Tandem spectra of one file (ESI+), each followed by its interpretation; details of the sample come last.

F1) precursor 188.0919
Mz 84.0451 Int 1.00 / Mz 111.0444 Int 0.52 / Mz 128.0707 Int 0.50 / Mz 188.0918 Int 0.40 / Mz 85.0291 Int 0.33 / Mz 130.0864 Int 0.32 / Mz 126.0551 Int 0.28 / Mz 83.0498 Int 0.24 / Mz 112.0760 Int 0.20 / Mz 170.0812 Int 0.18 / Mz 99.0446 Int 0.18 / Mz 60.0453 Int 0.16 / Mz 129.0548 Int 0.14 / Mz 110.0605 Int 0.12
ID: C8H14NO4+; most likely C8H13NO4 as [M+H]+. No structure assigned. (p = 0.80). Elutes at 1.4 min.
Assigned peaks: 60.0453 C2H6NO+ | 83.0498 C5H7O+ | 84.0451 C4H6NO+ | 85.0291 C4H5O2+ | 99.0446 C5H7O2+ | 110.0605 C6H8NO+ | 111.0444 C6H7O2+ | 112.0760 C6H10NO+ | 126.0551 C6H8NO2+ | 128.0707 C6H10NO2+ | 129.0548 C6H9O3+ | 130.0864 C6H12NO2+ | 170.0812 C8H12NO3+ | 188.0918 C8H14NO4+ (precursor)

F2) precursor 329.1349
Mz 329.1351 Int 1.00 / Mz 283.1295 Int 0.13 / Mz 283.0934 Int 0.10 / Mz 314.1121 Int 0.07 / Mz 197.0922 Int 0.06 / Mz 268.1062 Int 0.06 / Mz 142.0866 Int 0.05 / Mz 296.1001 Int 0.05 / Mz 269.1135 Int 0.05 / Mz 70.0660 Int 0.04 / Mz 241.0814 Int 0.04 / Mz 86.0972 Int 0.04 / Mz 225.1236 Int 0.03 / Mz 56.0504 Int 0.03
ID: C14H21N2O7+; most likely C14H20N2O7 as [M+H]+. No structure assigned. Class: Carboxylic acids and derivatives. (p = 0.83). Elutes at 1.7 min.
Structure candidates for C14H20N2O7 [M+H]+, most likely first: 17% CC=C(NC1=C(OC)C(=NCC(=O)O)CC(O)(CO)C1)C(=O)O | 4% COC1=C(NCC(=O)O)CC(=CO)C=C1NC(C(=O)O)C(C)O | 79% other
Assigned peaks: 56.0504 C3H6N+ | 70.0660 C4H8N+ | 86.0972 C5H12N+ | 142.0866 C7H12NO2+ | 197.0922 C9H13N2O3+ | 225.1236 C11H17N2O3+ | 268.1062 C12H16N2O5+• | 269.1135 C12H17N2O5+ | 283.0934 C12H15N2O6+ | 283.1295 C13H19N2O5+ | 314.1121 C13H18N2O7+• | 329.1351 C14H21N2O7+ (precursor)

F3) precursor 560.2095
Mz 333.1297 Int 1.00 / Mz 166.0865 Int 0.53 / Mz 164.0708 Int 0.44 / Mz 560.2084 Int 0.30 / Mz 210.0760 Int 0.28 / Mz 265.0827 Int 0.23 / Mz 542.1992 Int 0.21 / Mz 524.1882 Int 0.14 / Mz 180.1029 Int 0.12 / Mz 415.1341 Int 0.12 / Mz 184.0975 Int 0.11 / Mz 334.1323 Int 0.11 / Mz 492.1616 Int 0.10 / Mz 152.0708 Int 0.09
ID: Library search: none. Candidate ion formulas, none certain: C27H34N3O8S+ (score 0.26, explains 100%). Mass differences fit H2O to 542.1992, 2 H2O to 524.1882. Elutes at 1.7 min.

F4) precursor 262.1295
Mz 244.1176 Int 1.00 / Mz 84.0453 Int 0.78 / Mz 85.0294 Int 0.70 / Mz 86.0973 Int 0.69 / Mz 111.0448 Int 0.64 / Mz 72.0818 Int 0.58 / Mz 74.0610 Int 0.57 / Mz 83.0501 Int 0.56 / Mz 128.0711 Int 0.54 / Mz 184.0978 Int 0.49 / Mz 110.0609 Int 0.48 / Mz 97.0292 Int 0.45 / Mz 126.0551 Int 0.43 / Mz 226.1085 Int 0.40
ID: Tentative composition C11H20NO6+. (p = 0.81). Elutes at 1.8 min.
Structure candidates for C11H19NO6 [M+H]+, most likely first: 6% Mycosporine serinol, COC1=C(NC(CO)CO)CC(O)(CO)CC1=O | 5% COC1OC(C)C(O)C(OC(C)=O)C1NC(C)=O | 89% other
Assigned peaks: 72.0818 C4H10N+ | 74.0610 C3H8NO+ | 83.0501 C5H7O+ | 84.0453 C4H6NO+ | 85.0294 C4H5O2+ | 86.0973 C5H12N+ | 97.0292 C5H5O2+ | 110.0609 C6H8NO+ | 111.0448 C6H7O2+ | 126.0551 C6H8NO2+ | 128.0711 C6H10NO2+ | 184.0978 C9H14NO3+ | 226.1085 C11H16NO4+

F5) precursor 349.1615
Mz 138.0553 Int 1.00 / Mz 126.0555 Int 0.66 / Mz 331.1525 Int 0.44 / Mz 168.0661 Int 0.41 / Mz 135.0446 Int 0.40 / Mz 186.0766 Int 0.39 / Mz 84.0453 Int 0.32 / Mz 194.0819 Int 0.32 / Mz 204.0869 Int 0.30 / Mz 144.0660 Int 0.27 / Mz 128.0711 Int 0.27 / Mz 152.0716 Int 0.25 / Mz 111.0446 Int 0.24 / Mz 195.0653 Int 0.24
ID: C14H25N2O8+; most likely C14H24N2O8 as [M+H]+. No structure assigned. (p = 0.76). Elutes at 1.8 min.
Assigned peaks: 84.0453 C4H6NO+ | 111.0446 C6H7O2+ | 126.0555 C6H8NO2+ | 128.0711 C6H10NO2+ | 135.0446 C8H7O2+ | 138.0553 C7H8NO2+ | 144.0660 C6H10NO3+ | 152.0716 C8H10NO2+ | 168.0661 C8H10NO3+ | 186.0766 C8H12NO4+ | 204.0869 C8H14NO5+ | 331.1525 C14H23N2O7+

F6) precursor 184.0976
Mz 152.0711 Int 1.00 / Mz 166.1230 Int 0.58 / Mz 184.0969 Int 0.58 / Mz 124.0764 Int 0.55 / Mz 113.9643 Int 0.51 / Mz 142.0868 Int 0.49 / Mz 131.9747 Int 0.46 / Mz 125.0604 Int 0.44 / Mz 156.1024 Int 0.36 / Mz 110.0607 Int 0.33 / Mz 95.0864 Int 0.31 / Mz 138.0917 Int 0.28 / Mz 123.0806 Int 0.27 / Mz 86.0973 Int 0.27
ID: C9H14NO3+; most likely C9H13NO3 as [M+H]+. No structure assigned. (p = 0.83). Elutes at 1.9 min.
Assigned peaks: 86.0973 C5H12N+ | 95.0864 C7H11+ | 110.0607 C6H8NO+ | 124.0764 C7H10NO+ | 125.0604 C7H9O2+ | 138.0917 C8H12NO+ | 142.0868 C7H12NO2+ | 152.0711 C8H10NO2+ | 156.1024 C8H14NO2+ | 184.0969 C9H14NO3+ (precursor)

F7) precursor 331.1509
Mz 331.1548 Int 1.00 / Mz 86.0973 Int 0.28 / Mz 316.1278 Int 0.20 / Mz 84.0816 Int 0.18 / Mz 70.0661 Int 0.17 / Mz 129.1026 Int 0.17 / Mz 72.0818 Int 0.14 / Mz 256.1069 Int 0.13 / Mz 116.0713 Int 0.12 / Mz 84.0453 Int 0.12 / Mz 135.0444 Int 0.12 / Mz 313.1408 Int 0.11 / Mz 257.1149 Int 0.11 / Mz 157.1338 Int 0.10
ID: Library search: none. Candidate ion formulas, none certain: C14H23N2O7+ (score 0.58, explains 100%). Top candidate: [M+H]+ of C14H22N2O7. If C14H23N2O7+: assigned ions: 313.1408 C14H21N2O6+, 257.1149 C11H17N2O5+, 157.1338 C8H17N2O+, 135.0444 C8H7O2+, 129.1026 C6H13N2O+, 116.0713 C5H10NO2+, 86.0973 C5H12N+, 84.0816 C5H10N+, 84.0453 C4H6NO+, 72.0818 C4H10N+, 70.0661 C4H8N+. Mass differences fit H2O to 313.1408. Elutes at 1.9 min.

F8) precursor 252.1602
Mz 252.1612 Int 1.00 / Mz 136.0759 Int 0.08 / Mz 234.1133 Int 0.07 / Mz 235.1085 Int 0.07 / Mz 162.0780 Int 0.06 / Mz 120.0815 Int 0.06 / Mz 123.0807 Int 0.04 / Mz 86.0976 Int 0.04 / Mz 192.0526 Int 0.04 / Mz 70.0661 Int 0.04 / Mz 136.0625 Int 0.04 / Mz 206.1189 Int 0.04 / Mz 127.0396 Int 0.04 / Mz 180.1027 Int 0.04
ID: Tentative composition C14H22NO3+. (p = 0.72). Elutes at 2.0 min.
Assigned peaks: 70.0661 C4H8N+ | 86.0976 C5H12N+ | 120.0815 C8H10N+ | 127.0396 C6H7O3+ | 136.0759 C8H10NO+ | 180.1027 C10H14NO2+ | 206.1189 C12H16NO2+ | 252.1612 C14H22NO3+ (precursor)

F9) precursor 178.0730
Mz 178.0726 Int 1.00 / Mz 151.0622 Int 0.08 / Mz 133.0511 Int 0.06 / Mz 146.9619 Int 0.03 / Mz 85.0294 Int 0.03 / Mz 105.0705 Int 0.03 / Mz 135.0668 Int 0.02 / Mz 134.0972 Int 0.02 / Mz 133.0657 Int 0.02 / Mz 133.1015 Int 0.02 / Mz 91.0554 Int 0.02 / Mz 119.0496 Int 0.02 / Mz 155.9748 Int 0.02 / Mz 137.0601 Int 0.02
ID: Tentative composition C7H8N5O+. Elutes at 2.1 min.

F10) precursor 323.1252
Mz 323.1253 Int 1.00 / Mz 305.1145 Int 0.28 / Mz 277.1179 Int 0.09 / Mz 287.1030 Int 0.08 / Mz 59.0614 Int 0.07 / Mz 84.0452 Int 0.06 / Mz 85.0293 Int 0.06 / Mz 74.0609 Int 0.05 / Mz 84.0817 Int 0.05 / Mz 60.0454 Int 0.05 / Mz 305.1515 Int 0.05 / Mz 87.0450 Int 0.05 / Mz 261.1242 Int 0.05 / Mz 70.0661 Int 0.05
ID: Tentative composition C15H19N2O6+. (p = 0.88). Elutes at 2.1 min.
Assigned peaks: 59.0614 C2H7N2+ | 60.0454 C2H6NO+ | 70.0661 C4H8N+ | 74.0609 C3H8NO+ | 84.0452 C4H6NO+ | 84.0817 C5H10N+ | 85.0293 C4H5O2+ | 87.0450 C4H7O2+ | 261.1242 C14H17N2O3+ | 287.1030 C15H15N2O4+ | 305.1145 C15H17N2O5+ | 323.1253 C15H19N2O6+ (precursor)

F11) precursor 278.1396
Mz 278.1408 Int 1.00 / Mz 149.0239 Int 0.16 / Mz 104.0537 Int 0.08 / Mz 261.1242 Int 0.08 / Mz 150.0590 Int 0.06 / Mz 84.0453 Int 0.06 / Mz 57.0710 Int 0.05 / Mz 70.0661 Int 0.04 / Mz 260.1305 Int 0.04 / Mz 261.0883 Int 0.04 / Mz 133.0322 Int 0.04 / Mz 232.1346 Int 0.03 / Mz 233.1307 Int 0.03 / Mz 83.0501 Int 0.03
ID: Tentative composition C15H20NO4+. (p = 0.88). Elutes at 2.2 min.
Assigned peaks: 57.0710 C4H9+ | 70.0661 C4H8N+ | 83.0501 C5H7O+ | 84.0453 C4H6NO+ | 149.0239 C8H5O3+ | 232.1346 C14H18NO2+ | 260.1305 C15H18NO3+ | 278.1408 C15H20NO4+ (precursor)

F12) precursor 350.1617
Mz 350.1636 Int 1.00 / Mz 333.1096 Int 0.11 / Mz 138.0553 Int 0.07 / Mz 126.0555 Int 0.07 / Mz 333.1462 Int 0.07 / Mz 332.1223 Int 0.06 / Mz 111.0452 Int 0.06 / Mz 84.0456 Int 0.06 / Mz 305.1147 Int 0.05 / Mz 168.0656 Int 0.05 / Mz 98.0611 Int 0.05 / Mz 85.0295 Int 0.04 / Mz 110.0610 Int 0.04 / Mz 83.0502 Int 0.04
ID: Tentative composition C18H24NO6+. This spectrum alone may not be enough to confirm it. (p = 0.54). Elutes at 2.5 min.
Assigned peaks: 83.0502 C5H7O+ | 84.0456 C4H6NO+ | 85.0295 C4H5O2+ | 98.0611 C5H8NO+ | 110.0610 C6H8NO+ | 111.0452 C6H7O2+ | 126.0555 C6H8NO2+ | 138.0553 C7H8NO2+ | 168.0656 C8H10NO3+ | 350.1636 C18H24NO6+ (precursor)

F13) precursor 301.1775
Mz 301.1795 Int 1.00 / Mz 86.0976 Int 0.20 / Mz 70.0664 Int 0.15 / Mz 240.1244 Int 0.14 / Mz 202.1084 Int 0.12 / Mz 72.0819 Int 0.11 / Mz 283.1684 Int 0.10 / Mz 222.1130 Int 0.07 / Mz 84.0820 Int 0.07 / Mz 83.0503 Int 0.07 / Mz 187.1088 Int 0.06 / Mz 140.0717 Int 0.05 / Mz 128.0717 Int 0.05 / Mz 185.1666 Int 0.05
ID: Tentative composition C14H25N2O5+. This spectrum alone may not be enough to confirm it. (p = 0.66). Elutes at 2.5 min.
Assigned peaks: 70.0664 C4H8N+ | 72.0819 C4H10N+ | 83.0503 C5H7O+ | 84.0820 C5H10N+ | 86.0976 C5H12N+ | 128.0717 C6H10NO2+ | 140.0717 C7H10NO2+ | 185.1666 C10H21N2O+ | 187.1088 C8H15N2O3+ | 202.1084 C9H16NO4+ | 222.1130 C12H16NO3+ | 240.1244 C12H18NO4+ | 283.1684 C14H23N2O4+ | 301.1795 C14H25N2O5+ (precursor)

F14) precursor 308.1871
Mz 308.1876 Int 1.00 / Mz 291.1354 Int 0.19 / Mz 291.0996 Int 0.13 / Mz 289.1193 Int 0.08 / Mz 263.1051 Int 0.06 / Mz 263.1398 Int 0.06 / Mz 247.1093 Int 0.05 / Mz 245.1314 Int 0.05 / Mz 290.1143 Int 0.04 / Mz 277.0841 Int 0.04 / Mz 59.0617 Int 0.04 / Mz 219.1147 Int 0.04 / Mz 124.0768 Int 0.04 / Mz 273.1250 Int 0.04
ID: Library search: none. Formula: undetermined. Low-mass fragments fit 124.0768 C7H10NO+, 59.0617 C2H7N2+. Elutes at 2.7 min.

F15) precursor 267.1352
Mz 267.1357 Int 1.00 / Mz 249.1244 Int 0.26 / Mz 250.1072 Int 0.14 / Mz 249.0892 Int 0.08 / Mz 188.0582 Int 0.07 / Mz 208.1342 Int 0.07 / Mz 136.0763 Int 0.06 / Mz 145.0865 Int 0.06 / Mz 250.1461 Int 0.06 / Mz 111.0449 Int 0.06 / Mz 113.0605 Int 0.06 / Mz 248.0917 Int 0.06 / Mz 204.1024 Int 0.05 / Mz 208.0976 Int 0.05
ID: C13H19N2O4+; most likely C13H18N2O4 as [M+H]+. No structure assigned. (p = 0.76). Elutes at 2.7 min.
Assigned peaks: 111.0449 C6H7O2+ | 113.0605 C6H9O2+ | 136.0763 C8H10NO+ | 145.0865 C7H13O3+ | 188.0582 C10H8N2O2+• | 204.1024 C12H14NO2+ | 208.0976 C11H14NO3+ | 208.1342 C12H18NO2+ | 249.1244 C13H17N2O3+ | 267.1357 C13H19N2O4+ (precursor)

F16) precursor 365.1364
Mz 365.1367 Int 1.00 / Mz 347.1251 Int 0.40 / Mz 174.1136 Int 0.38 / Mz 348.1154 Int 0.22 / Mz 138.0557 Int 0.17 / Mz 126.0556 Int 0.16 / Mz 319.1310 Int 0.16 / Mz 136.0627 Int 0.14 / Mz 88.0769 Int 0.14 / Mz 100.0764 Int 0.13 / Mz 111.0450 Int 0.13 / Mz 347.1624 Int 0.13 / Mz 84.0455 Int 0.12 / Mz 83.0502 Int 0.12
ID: Tentative composition C17H21N2O7+. (p = 0.88). Elutes at 2.8 min.
Assigned peaks: 83.0502 C5H7O+ | 84.0455 C4H6NO+ | 88.0769 C4H10NO+ | 100.0764 C5H10NO+ | 111.0450 C6H7O2+ | 126.0556 C6H8NO2+ | 138.0557 C7H8NO2+ | 174.1136 C8H16NO3+ | 319.1310 C16H19N2O5+ | 347.1251 C17H19N2O6+ | 365.1367 C17H21N2O7+ (precursor)

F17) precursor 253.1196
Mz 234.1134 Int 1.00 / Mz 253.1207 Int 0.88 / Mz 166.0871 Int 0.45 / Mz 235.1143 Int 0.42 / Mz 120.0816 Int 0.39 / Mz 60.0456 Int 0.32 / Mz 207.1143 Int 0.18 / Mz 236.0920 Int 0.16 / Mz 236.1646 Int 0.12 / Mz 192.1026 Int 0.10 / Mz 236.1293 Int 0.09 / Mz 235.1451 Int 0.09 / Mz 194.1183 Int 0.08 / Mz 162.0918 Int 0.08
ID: Composition C12H17N2O4+; not identified further. Class: Carboxylic acids and derivatives. (p = 0.93). Elutes at 2.8 min.
Assigned peaks: 60.0456 C2H6NO+ | 120.0816 C8H10N+ | 162.0918 C10H12NO+ | 166.0871 C9H12NO2+ | 192.1026 C11H14NO2+ | 194.1183 C11H16NO2+ | 207.1143 C11H15N2O2+ | 236.0920 C12H14NO4+ | 253.1207 C12H17N2O4+ (precursor)

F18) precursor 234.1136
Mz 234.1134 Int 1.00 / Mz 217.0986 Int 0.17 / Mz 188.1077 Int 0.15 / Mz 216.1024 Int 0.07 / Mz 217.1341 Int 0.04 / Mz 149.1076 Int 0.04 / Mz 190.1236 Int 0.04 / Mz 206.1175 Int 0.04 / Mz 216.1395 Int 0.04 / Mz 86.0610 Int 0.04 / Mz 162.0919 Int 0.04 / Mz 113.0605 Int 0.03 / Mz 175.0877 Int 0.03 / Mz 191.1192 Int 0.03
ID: Composition C13H16NO3+; not identified further. (p = 1.00). Elutes at 2.9 min.
Assigned peaks: 86.0610 C4H8NO+ | 113.0605 C6H9O2+ | 162.0919 C10H12NO+ | 188.1077 C12H14NO+ | 190.1236 C12H16NO+ | 206.1175 C12H16NO2+ | 216.1024 C13H14NO2+ | 234.1134 C13H16NO3+ (precursor)

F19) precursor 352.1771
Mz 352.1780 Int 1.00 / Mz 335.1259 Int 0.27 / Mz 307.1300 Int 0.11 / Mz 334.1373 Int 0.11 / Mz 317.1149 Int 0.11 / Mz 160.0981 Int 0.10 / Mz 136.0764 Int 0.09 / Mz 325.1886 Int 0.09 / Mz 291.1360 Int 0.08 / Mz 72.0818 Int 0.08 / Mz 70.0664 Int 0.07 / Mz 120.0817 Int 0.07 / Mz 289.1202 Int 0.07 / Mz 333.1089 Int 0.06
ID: Tentative composition C18H26NO6+. This spectrum alone may not be enough to confirm it. Elutes at 3.0 min.

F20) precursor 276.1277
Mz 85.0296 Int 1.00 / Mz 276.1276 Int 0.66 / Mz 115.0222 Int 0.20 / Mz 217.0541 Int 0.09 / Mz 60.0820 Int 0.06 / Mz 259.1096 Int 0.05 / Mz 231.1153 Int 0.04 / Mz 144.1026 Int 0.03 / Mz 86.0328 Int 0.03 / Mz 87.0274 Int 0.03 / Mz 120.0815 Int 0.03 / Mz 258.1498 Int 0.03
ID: Tentative composition C12H22NO4S+. (p = 0.88). Elutes at 3.0 min.
Assigned peaks: 60.0820 C3H10N+ | 85.0296 C4H5O2+ | 115.0222 C5H7OS+ | 217.0541 C9H13O4S+ | 276.1276 C12H22NO4S+ (precursor)

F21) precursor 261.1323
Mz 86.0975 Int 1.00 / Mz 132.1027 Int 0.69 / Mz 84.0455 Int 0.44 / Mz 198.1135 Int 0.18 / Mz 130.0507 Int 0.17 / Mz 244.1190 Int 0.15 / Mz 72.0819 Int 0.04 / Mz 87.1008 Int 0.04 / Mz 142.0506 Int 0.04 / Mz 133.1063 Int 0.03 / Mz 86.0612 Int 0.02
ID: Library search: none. Formula: undetermined. Low-mass fragments fit 86.0975 C5H12N+, 84.0455 C4H6NO+. Often a marker: 86.0975 (leucine or isoleucine immonium), 84.0455 (glutamate or glutamine fragment); isomers are possible. Elutes at 3.0 min.

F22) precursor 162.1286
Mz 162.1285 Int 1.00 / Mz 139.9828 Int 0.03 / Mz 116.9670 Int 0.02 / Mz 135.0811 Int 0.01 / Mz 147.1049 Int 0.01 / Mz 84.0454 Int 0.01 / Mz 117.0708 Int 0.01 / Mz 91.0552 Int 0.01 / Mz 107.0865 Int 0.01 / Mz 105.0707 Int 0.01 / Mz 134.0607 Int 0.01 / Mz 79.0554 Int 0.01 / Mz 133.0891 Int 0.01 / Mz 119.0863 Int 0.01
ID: Composition C11H16N+; not identified further. Elutes at 3.1 min.

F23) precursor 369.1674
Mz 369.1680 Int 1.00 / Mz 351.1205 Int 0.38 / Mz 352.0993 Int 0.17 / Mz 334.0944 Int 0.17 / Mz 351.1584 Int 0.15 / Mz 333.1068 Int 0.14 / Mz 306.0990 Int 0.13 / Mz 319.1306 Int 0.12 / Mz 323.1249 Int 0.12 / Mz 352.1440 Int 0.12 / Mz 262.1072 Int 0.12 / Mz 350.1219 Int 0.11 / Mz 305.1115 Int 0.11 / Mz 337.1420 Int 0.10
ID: Tentative composition C17H25N2O7+. (p = 0.56). Elutes at 3.2 min.
Assigned peaks: 306.0990 C15H16NO6+ | 319.1306 C16H19N2O5+ | 323.1249 C15H19N2O6+ | 337.1420 C16H21N2O6+ | 351.1584 C17H23N2O6+ | 369.1680 C17H25N2O7+ (precursor)

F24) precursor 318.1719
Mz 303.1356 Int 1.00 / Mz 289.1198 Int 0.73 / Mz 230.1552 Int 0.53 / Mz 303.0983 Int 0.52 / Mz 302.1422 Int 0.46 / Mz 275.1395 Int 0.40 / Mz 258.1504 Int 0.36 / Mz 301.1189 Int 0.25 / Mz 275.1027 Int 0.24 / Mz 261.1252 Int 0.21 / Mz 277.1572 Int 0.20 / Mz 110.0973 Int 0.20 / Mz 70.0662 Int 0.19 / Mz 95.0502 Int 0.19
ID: Tentative composition C18H24NO4+. Some main peaks are unassigned, so the spectrum may be mixed. Elutes at 3.2 min.

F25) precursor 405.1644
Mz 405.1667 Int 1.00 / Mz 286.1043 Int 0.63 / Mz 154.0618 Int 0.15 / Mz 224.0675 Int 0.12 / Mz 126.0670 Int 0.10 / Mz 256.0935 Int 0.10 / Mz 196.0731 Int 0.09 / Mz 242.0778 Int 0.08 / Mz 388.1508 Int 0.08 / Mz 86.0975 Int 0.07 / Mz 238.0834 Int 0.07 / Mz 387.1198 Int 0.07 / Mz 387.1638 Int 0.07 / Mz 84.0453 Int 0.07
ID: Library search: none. Formula: undetermined. Low-mass fragments fit 154.0618 C6H8N3O2+, 86.0975 C5H12N+, 84.0453 C4H6NO+. Elutes at 3.2 min.

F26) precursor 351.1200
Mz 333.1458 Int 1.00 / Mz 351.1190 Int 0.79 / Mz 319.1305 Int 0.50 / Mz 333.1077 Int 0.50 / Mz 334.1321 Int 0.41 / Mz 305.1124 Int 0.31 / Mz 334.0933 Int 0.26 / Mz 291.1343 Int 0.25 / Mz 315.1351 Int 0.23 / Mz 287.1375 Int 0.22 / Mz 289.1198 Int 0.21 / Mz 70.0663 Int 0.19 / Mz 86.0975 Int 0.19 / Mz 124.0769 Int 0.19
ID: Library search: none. Formula: undetermined. Mass differences fit NH3 to 334.0933. Low-mass fragments fit 124.0769 C7H10NO+, 86.0975 C5H12N+, 70.0663 C4H8N+. Often a marker: 86.0975 (leucine or isoleucine immonium), 70.0663 (proline immonium); isomers are possible. Elutes at 3.4 min.

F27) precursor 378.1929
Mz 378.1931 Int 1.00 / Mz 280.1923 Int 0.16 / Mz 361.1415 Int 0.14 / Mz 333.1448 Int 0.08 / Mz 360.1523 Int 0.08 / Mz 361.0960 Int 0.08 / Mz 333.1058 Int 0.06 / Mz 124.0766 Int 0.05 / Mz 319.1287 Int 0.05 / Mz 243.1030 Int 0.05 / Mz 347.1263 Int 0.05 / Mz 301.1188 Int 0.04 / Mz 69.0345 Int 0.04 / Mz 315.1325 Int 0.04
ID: Tentative composition C20H28NO6+. Elutes at 3.5 min.

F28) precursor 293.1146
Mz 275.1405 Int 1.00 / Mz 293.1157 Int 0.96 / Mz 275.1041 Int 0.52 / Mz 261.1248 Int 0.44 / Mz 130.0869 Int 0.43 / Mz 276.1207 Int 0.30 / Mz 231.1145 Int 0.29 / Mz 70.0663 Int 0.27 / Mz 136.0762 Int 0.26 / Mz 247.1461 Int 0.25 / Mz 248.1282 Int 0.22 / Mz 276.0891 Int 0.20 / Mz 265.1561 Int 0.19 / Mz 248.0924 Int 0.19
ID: Tentative composition C14H17N2O5+. (p = 0.83). Elutes at 3.5 min.
Assigned peaks: 70.0663 C4H8N+ | 130.0869 C6H12NO2+ | 136.0762 C8H10NO+ | 231.1145 C13H15N2O2+ | 248.0924 C13H14NO4+ | 275.1041 C14H15N2O4+ | 276.0891 C14H14NO5+ | 293.1157 C14H17N2O5+ (precursor)

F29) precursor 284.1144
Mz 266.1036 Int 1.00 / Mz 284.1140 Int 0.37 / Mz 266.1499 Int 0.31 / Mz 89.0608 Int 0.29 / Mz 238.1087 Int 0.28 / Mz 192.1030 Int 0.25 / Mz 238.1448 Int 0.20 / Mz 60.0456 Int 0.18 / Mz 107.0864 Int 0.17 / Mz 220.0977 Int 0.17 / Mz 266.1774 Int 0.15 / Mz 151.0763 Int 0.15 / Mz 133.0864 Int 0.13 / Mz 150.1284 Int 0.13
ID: Tentative composition C13H18NO6+. This spectrum alone may not be enough to confirm it. (p = 0.56). Elutes at 3.5 min.
Assigned peaks: 60.0456 C2H6NO+ | 89.0608 C4H9O2+ | 107.0864 C8H11+ | 150.1284 C10H16N+ | 151.0763 C9H11O2+ | 192.1030 C11H14NO2+ | 220.0977 C12H14NO3+ | 238.1087 C12H16NO4+ | 266.1036 C13H16NO5+ | 284.1140 C13H18NO6+ (precursor)

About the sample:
Listed for the study as a whole: Synechococcus, environmental samples
Acquired on: Q Exactive
Method: Pos mode, MS2
Dataset: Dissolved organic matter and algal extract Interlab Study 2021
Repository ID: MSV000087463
